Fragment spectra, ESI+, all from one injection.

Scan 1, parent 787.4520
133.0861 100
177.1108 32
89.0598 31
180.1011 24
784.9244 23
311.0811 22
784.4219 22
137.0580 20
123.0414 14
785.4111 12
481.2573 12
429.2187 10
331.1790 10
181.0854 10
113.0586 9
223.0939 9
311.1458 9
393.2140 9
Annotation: Low-mass fragments fit 133.0861 C6H13O3+, 89.0598 C4H9O2+. Retention 265 s.

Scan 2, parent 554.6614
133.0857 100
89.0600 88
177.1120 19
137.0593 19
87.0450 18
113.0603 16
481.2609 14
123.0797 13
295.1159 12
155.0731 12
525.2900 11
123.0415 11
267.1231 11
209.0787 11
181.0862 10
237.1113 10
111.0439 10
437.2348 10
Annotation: Low-mass fragments fit 113.0603 C6H9O2+, 89.0600 C4H9O2+. Retention 266 s.

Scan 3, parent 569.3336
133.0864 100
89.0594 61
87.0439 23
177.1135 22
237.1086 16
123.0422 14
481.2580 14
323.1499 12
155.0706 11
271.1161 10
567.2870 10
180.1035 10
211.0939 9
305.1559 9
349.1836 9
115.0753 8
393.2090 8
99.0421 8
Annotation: Low-mass fragments fit 155.0706 C8H11O3+, 133.0864 C6H13O3+, 115.0753 C6H11O2+, 89.0594 C4H9O2+, 87.0439 C4H7O2+. Retention 267 s.

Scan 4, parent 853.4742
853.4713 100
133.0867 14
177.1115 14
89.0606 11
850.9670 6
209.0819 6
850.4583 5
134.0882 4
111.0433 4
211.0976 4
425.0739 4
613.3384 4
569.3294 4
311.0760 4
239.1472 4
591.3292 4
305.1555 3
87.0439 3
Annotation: Low-mass fragments fit 87.0439 C4H7O2+. Retention 267 s.

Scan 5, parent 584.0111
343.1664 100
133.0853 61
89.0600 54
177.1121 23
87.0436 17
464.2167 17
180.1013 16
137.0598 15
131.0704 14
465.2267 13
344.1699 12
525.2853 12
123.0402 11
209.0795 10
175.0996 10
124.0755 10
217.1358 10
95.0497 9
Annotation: Low-mass fragments fit 131.0704 C6H11O3+, 124.0755 C7H10NO+, 95.0497 C6H7O+, 89.0600 C4H9O2+, 87.0436 C4H7O2+. Retention 269 s.

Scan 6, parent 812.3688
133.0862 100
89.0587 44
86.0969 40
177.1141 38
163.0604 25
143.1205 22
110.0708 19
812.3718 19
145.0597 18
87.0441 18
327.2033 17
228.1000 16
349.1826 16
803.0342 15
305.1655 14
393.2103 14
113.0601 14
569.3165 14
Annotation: Low-mass fragments fit 133.0862 C6H13O3+, 113.0601 C6H9O2+, 110.0708 C5H8N3+, 87.0441 C4H7O2+, 86.0969 C5H12N+. Retention 270 s.

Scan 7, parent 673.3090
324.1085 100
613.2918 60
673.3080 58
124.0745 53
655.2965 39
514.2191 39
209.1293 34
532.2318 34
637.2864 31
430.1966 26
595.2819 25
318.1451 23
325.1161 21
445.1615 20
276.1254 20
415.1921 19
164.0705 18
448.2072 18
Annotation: Mass differences fit H2O to 655.2965, 2 H2O to 637.2864. Retention 271 s.

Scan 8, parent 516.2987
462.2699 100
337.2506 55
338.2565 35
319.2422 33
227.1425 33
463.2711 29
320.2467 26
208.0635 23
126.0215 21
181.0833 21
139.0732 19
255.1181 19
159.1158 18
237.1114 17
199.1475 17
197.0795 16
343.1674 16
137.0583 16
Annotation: Ion formula C26H46NO7S+; adduct and structure open. Retention 281 s.

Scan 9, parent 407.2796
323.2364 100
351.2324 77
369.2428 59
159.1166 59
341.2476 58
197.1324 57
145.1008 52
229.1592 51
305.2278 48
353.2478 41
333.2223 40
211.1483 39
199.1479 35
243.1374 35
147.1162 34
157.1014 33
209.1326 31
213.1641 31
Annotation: Likely formula C24H38O5 ([M+H]+, ion C24H39O5+). Retention 284 s.
Fragment ions: 145.1008 C11H13+ | 147.1162 C11H15+ | 157.1014 C12H13+ | 159.1166 C12H15+ | 197.1324 C15H17+ | 199.1479 C15H19+ | 209.1326 C16H17+ | 211.1483 C16H19+ | 213.1641 C16H21+ | 229.1592 C16H21O+ | 323.2364 C23H31O+ loss of CH8O4 | 341.2476 C23H33O2+ loss of CH6O3 | 353.2478 C24H33O2+ loss of 3 H2O
Structure candidates for C24H38O5 [M+H]+, most likely first: 0.10 3beta,7alpha,12alpha-Trihydroxychol-5-en-24-oic Acid, CC(CCC(=O)O)C1CCC2C3C(O)C=C4CC(O)CCC4(C)C3CC(O)C12C | 0.90 not listed

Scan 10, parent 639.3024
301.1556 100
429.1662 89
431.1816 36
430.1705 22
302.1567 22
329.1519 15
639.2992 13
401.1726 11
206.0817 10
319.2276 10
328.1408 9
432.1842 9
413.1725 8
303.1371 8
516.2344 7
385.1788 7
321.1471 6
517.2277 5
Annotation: Candidate ion formulas, none certain: C33H43N4O9+ (score 0.09, explains 97%). Retention 286 s.

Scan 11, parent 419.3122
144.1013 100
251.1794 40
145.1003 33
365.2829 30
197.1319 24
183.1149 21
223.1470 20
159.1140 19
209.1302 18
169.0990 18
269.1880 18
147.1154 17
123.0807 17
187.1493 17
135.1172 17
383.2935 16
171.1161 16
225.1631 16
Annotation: Low-mass fragments fit 171.1161 C13H15+, 145.1003 C11H13+, 135.1172 C10H15+. Retention 299 s.

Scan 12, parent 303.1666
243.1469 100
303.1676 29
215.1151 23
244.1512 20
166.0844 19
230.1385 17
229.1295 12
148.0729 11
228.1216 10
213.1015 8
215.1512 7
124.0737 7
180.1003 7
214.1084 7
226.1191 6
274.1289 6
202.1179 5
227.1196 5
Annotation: Candidate ion formulas, none certain: C12H23N4O5+ (score 0.74, explains 75%). The first would be C12H22N4O5 as [M+H]+. If C12H23N4O5+: fragment formulas: 230.1385 C11H20NO4+, 229.1295 C9H17N4O3+, 226.1191 C10H16N3O3+, 202.1179 C8H16N3O3+. Retention 301 s.

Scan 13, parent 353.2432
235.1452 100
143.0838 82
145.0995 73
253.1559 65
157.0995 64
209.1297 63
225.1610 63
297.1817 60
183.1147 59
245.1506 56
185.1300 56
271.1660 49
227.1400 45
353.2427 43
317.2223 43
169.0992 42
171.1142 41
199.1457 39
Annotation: Mass differences fit 2 H2O to 317.2223, C4H8 to 297.1817. Retention 302 s.

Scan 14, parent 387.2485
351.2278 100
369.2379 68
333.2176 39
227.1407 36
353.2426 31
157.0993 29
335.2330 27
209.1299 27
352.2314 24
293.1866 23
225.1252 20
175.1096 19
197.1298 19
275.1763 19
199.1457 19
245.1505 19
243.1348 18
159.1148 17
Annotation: Tentative composition C19H35N2O6+. Retention 303 s.

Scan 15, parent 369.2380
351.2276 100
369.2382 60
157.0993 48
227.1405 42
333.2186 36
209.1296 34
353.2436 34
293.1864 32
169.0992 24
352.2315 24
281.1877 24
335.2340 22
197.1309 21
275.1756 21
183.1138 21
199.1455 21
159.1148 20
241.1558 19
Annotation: Tentative composition C19H33N2O5+. Another ion of the same compound would help confirm this. Retention 304 s.

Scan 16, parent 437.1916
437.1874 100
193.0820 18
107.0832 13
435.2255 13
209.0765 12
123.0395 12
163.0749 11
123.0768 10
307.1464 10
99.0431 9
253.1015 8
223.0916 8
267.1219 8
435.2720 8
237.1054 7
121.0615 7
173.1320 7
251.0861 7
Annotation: Low-mass fragments fit 173.1320 C13H17+. Retention 346 s.

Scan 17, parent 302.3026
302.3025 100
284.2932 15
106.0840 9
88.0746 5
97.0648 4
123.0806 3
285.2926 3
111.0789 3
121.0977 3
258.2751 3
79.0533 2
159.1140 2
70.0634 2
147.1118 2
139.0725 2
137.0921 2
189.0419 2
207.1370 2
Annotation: Low-mass fragments fit 97.0648 C6H9O+. Retention 354 s.

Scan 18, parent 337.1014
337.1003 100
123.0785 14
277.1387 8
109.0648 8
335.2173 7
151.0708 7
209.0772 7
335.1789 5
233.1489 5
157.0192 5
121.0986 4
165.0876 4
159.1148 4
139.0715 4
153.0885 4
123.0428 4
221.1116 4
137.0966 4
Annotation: Low-mass fragments fit 137.0966 C9H13O+, 109.0648 C7H9O+. Retention 359 s.

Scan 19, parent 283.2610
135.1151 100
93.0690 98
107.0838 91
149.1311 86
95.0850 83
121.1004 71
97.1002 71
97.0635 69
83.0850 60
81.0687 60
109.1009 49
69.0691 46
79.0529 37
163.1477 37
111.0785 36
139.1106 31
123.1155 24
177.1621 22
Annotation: Low-mass fragments fit 109.1009 C8H13+, 95.0850 C7H11+, 83.0850 C6H11+, 69.0691 C5H9+. Retention 418 s.

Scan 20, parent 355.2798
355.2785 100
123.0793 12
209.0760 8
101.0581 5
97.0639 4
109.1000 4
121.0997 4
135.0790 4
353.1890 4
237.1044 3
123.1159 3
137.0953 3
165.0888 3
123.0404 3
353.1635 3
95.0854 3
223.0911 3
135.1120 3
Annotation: Low-mass fragments fit 135.1120 C5H15N2O2+, 123.1159 C9H15+, 95.0854 C7H11+. Retention 427 s.

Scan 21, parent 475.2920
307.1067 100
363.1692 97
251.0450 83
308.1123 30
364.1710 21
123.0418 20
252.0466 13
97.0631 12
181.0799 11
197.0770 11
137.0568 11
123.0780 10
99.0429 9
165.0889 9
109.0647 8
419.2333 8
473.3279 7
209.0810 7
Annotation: Low-mass fragments fit 109.0647 C7H9O+. Retention 471 s.

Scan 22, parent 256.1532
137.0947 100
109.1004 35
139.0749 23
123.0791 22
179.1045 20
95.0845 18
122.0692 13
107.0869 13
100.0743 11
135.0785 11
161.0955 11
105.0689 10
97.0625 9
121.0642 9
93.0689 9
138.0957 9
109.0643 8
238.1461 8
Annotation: Tentative composition C13H22NO4+. A better scan would help confirm this. Retention 529 s.

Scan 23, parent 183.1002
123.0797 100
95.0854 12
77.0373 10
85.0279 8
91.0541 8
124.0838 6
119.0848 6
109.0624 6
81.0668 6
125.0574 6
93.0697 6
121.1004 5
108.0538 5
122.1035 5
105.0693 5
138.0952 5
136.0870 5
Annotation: Likely formula C10H14O3 ([M+H]+, ion C10H15O3+). Retention 578 s.
Fragment ions: 85.0279 C4H5O2+ loss of C6H10O | 91.0541 C7H7+ loss of C3H8O3 | 93.0697 C7H9+ loss of C3H6O3 | 95.0854 C7H11+ loss of C3H4O3 | 105.0693 C8H9+ loss of C2H6O3 | 119.0848 C9H11+ loss of CH2O2 + H2O | 121.1004 C9H13+ loss of CH2O3

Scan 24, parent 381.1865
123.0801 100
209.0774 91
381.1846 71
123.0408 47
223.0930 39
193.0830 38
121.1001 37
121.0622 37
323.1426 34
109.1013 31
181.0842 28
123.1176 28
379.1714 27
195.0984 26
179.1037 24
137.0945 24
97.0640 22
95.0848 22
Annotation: Low-mass fragments fit 123.1176 C9H15+, 109.1013 C8H13+, 95.0848 C7H11+. Retention 579 s.

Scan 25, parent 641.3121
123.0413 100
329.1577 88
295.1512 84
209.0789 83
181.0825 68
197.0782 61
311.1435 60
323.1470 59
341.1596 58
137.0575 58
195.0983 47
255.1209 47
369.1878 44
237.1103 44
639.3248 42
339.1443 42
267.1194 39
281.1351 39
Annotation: Candidate ion formulas, none certain: C34H50NaO8S+ (score 0.15, explains 96%). Retention 772 s.

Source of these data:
Species: Homo sapiens
Instrument: maXis
Extract: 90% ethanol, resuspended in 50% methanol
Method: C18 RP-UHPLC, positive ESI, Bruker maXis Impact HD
Material: feces (swab extract)
Dataset: feeding study
Keywords: human, fecal, swab wash test
